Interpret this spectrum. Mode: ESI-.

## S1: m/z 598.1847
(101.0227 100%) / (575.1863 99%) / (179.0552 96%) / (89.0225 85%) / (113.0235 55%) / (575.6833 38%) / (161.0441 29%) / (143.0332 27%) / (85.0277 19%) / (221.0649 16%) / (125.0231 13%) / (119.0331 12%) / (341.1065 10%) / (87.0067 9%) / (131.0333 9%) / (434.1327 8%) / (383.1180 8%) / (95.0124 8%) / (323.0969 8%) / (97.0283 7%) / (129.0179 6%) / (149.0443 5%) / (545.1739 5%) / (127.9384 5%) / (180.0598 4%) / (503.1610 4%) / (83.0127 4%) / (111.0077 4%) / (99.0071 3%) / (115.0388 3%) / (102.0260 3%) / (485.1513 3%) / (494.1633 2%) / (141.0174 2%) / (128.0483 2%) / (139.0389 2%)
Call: Low-mass fragments fit 113.0235 C5H5O3-, 89.0225 C3H5O3-, 87.0067 C3H3O3-. Commonly read as 113.0235 (hexuronic acid or hexose fragment), 89.0225 (lactate), though other structures fit.
